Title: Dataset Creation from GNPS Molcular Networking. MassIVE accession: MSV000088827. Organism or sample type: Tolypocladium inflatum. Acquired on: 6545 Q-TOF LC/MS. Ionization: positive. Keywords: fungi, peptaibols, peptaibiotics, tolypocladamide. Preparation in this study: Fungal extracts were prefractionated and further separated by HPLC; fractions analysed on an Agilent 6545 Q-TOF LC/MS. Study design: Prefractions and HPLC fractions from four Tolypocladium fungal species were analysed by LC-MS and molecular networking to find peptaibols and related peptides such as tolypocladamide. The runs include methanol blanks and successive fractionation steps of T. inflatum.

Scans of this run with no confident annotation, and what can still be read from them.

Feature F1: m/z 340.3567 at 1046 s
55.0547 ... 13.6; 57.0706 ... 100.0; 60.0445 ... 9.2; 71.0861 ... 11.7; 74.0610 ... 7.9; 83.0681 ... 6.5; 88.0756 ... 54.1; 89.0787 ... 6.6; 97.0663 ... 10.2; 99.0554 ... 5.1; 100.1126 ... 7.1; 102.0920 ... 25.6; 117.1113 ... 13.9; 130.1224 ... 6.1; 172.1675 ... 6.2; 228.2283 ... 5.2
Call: C22H46NO+; most likely C22H45NO as [M+H]+. No structure assigned.
Chance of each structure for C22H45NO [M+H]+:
- Docosanamide, CCCCCCCCCCCCCCCCCCCCCC(N)=O: 0.37
- 4-octadecylmorpholine, CCCCCCCCCCCCCCCCCCN1CCOCC1: 0.12
- 4-(16-methylheptadecyl)morpholine, CC(C)CCCCCCCCCCCCCCCN1CCOCC1: 0.06
- other: 0.45
Peak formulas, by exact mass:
- 55.0547 C4H7+
- 57.0706 C4H9+
- 60.0445 C2H6NO+
- 71.0861 C5H11+
- 74.0610 C3H8NO+
- 88.0756 C4H10NO+
- 100.1126 C6H14N+
- 102.0920 C5H12NO+
- 130.1224 C7H16NO+

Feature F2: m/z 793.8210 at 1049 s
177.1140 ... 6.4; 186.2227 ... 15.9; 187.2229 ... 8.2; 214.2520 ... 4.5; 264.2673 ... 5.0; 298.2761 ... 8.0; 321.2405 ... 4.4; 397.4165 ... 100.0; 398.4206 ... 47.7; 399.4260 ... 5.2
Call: Best ion formula, uncertain: C50H105N4O2+.
Peak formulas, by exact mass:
- 186.2227 C12H28N+
- 397.4165 C25H53N2O+

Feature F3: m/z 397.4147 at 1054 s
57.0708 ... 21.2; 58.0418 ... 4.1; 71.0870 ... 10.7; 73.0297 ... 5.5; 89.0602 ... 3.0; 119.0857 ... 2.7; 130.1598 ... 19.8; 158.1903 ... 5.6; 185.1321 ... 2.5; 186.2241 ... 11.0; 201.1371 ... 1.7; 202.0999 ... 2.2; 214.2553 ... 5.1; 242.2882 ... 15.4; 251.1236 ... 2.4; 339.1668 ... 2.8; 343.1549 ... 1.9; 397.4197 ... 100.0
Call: Small ions: 158.1903 C10H24N+, 130.1598 C8H20N+, 119.0857 C9H11+, 89.0602 C4H9O2+. Formula: undetermined. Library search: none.

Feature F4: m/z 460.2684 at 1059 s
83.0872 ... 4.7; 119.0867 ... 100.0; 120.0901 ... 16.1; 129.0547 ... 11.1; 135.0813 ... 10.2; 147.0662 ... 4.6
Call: Ion formula C26H38NO6+; adduct and structure open. This scan alone may not settle the call.
Peak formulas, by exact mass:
- 119.0867 C9H11+
- 129.0547 C6H9O3+
- 135.0813 C9H11O+
- 147.0662 C6H11O4+

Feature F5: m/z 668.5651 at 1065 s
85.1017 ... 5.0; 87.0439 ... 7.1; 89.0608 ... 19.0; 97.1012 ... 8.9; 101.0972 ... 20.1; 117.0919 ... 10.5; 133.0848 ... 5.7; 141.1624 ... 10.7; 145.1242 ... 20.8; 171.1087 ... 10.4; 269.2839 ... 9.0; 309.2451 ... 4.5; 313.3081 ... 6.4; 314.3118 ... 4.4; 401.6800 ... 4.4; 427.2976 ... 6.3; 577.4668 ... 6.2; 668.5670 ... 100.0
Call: Best ion formula, uncertain: C36H78NO9+.

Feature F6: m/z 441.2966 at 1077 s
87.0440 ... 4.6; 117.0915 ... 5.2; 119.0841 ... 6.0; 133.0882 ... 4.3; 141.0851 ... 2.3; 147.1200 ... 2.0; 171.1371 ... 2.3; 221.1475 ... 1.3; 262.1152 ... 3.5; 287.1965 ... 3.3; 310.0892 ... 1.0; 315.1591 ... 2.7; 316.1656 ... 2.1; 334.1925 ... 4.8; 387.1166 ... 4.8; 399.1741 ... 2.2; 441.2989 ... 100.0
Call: Tentatively Diisononyl phthalate, CC(C)CCCCCCOC(=O)c1ccccc1C(=O)OCCCCCCC(C)C or a related isomer (C26H42O4, [M+Na]+).

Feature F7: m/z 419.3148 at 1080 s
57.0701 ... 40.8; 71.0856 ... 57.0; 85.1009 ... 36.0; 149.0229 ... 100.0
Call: Tentative formulas, best first: C26H43O4+ (69% of fragment height). Top candidate: [M+H]+ of C26H42O4. Under C26H43O4+: peaks explained: 149.0229 C8H5O3+, 85.1009 C6H13+, 71.0856 C5H11+, 57.0701 C4H9+. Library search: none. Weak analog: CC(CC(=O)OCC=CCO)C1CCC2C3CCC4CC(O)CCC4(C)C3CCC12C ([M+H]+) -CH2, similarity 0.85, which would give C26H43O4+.

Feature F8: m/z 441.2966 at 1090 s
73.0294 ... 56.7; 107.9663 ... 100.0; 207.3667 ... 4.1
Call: Best ion formula, uncertain: C26H42NaO4+. This scan alone may not settle the call. Much of the strong signal is not assigned to this ion.

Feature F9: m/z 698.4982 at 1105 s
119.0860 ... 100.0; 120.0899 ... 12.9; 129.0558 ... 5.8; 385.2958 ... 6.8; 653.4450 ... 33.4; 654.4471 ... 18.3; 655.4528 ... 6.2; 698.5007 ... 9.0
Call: Mass differences fit C2H7N to 653.4450. Small ions: 119.0860 C9H11+. Formula: undetermined. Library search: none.

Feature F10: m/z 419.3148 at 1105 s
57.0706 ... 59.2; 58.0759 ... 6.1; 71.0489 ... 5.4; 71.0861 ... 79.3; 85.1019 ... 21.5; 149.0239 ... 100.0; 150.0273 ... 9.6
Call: Tentative formulas, best first: C26H43O4+ (64% of fragment height). Top candidate: [M+H]+ of C26H42O4. Under C26H43O4+: peaks explained: 149.0239 C8H5O3+, 85.1019 C6H13+, 71.0861 C5H11+, 71.0489 C4H7O+, 57.0706 C4H9+. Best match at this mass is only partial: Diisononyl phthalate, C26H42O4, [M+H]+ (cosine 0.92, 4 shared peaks).

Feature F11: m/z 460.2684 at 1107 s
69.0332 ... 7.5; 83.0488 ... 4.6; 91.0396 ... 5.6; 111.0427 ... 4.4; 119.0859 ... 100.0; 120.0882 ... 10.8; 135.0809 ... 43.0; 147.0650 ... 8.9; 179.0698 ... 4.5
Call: Best ion formula, uncertain: C26H38NO6+. This scan alone may not settle the call.
Peak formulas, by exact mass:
- 69.0332 C4H5O+
- 83.0488 C5H7O+
- 91.0396 C3H7O3+
- 119.0859 C9H11+
- 135.0809 C9H11O+
- 147.0650 C6H11O4+
- 179.0698 C10H11O3+

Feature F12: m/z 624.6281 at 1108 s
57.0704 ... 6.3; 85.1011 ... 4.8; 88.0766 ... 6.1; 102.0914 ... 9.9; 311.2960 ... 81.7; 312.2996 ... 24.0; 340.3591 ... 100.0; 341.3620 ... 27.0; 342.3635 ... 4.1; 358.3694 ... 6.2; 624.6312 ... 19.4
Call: [M+H]+ of C40H81NO3; probably 2-[2-hydroxyethyl(octadecyl)amino]ethyl octadecanoate, CCCCCCCCCCCCCCCCCCN(CCO)CCOC(=O)CCCCCCCCCCCCCCCCC or a near isomer. Likely class: Fatty Acyls.
Chance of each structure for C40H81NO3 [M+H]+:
- 2-[2-hydroxyethyl(octadecyl)amino]ethyl octadecanoate, CCCCCCCCCCCCCCCCCCN(CCO)CCOC(=O)CCCCCCCCCCCCCCCCC: 0.71
- other: 0.29
Peak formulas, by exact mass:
- 57.0704 C4H9+
- 85.1011 C6H13+
- 88.0766 C4H10NO+
- 102.0914 C5H12NO+
- 311.2960 C20H39O2+
- 340.3591 C22H46NO+
- 358.3694 C22H48NO2+
- 624.6312 C40H82NO3+ precursor

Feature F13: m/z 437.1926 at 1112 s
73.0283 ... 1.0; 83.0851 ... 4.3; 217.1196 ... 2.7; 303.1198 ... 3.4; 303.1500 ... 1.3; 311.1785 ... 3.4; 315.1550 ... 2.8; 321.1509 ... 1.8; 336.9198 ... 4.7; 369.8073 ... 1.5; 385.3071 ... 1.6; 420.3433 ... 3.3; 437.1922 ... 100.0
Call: Best ion formula, uncertain: C24H30NaO6+. This scan alone may not settle the call.

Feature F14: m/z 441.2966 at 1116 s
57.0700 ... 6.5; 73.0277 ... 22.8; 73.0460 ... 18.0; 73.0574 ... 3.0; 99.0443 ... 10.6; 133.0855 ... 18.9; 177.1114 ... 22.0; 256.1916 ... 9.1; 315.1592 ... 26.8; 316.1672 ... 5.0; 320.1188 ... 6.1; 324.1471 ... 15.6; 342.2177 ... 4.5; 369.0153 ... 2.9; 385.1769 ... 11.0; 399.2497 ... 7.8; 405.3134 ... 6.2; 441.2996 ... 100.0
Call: Ion formula C26H42NaO4+; adduct and structure open. Another ion of the same compound would help confirm this.

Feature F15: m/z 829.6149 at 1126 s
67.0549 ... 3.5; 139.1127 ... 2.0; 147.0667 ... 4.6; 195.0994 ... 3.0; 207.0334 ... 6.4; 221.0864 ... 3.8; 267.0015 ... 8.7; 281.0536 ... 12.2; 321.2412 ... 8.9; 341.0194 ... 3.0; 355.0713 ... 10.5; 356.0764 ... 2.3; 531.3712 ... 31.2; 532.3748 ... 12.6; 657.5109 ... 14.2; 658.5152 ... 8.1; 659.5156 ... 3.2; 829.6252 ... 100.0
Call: Small ions: 147.0667 C7H7N4+, 139.1127 C9H15O+, 67.0549 C5H7+. Formula: undetermined. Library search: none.
